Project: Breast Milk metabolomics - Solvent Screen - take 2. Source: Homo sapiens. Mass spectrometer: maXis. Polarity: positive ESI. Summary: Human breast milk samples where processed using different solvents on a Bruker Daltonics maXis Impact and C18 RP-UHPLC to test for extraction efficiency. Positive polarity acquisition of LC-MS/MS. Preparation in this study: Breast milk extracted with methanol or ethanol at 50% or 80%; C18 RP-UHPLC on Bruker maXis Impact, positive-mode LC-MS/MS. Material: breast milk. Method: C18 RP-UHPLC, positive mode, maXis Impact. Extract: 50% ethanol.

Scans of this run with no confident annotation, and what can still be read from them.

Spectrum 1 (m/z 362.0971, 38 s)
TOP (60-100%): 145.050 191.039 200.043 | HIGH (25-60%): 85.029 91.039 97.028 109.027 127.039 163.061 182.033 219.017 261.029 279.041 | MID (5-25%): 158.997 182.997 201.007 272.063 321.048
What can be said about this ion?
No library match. Tentative formulas, best first: C12H22NNaO8P+, score 0.09. Mass differences fit C6H10O5 to 200.043, C6H12O6 to 182.033. Low-mass fragments fit 85.029 C4H5O2+.

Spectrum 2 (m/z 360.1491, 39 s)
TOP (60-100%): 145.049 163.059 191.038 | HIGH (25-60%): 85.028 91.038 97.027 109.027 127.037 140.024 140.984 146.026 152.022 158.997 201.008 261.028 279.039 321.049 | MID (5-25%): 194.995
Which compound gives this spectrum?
Tentative composition C12H26NO11+. Much of the strong signal is not assigned to this ion.

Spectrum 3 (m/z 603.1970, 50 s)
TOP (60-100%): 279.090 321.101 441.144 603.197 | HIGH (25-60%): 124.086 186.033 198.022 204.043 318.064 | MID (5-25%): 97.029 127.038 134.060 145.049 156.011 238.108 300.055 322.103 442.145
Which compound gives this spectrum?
Tentatively Cc1cc(C)nc(NS(=O)(=O)c2ccc(NC3OC(CO)C(OC4OC(CO)C(O)C(O)C4O)C(O)C3O)cc2)n1 or a related isomer (C24H34N4O12S, [M+H]+). Likely class: Benzene and substituted derivatives. Estimated probability 0.63.
Candidates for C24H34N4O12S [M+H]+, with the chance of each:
  Cc1cc(C)nc(NS(=O)(=O)c2ccc(NC3OC(CO)C(OC4OC(CO)C(O)C(O)C4O)C(O)C3O)cc2)n1 (0.63)
  something else (0.37)
Annotated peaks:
  97.029 = C5H5O2+
  124.086 = C6H10N3+
  127.038 = C6H7O3+
  134.060 = C8H8NO+
  156.011 = C6H6NO2S+
  198.022 = C8H8NO3S+
  238.108 = C12H16NO4+
  441.144 = C18H25N4O7S+
  603.197 = precursor

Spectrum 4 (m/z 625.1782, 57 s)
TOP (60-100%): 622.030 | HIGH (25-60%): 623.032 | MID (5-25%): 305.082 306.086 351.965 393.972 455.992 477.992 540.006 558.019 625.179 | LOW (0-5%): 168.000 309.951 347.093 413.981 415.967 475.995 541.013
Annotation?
Ion formula C28H33O16+; adduct and structure open. Much of the strong signal is not assigned to this ion.

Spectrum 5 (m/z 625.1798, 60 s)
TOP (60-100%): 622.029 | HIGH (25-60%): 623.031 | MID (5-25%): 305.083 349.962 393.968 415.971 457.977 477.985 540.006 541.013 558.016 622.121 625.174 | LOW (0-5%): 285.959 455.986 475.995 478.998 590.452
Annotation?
Ion formula C28H33O16+; adduct and structure open. Much of the strong signal is not assigned to this ion.

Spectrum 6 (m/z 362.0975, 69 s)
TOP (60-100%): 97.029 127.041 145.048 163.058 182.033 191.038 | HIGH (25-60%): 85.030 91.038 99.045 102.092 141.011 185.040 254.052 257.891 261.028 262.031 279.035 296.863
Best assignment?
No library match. No confident formula. Mass differences fit C6H12O6 to 182.033. Low-mass fragments fit 91.038 C3H7O3+.

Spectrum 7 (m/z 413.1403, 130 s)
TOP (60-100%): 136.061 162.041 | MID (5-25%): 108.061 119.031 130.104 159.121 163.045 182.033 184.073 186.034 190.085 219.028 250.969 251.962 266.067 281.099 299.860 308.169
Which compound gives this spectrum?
Tentatively N6-Threonylcarbamoyladenosine, CC(O)C(NC(=O)Nc1ncnc2c1ncn2C1OC(CO)C(O)C1O)C(=O)O (C15H20N6O8, [M+H]+). Estimated probability 0.53.
Candidates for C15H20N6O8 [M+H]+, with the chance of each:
  N6-Threonylcarbamoyladenosine, CC(O)C(NC(=O)Nc1ncnc2c1ncn2C1OC(CO)C(O)C1O)C(=O)O (0.53)
  CC(O)C(NC(=O)Nc1ncnc2c1ncn2C1(CO)OCC(O)C1O)C(=O)O (0.05)
  CC(O)C(NC(=O)Nc1ncnc2c1ncn2C1(O)COC(CO)C1O)C(=O)O (0.04)
  something else (0.38)
Annotated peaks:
  184.073 = C7H10N3O3+
  281.099 = C10H13N6O4+

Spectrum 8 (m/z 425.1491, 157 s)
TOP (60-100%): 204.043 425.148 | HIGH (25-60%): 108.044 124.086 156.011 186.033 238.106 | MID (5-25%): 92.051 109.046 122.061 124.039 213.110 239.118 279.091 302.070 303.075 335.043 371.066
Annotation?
Tentative composition C18H25N4O6S+. Estimated probability 0.72.
Candidates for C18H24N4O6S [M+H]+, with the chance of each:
  Cc1cc(C)nc(NS(=O)(=O)c2ccc(NC3OC(C)C(O)C(O)C3O)cc2)n1 (in silico) (0.15)
  something else (0.85)
Annotated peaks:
  108.044 = C6H6NO+
  122.061 = C7H8NO+
  124.039 = C6H6NO2+
  124.086 = C6H10N3+
  156.011 = C6H6NO2S+
  279.091 = C12H15N4O2S+
  302.070 = C12H16NO6S+
  425.148 = precursor
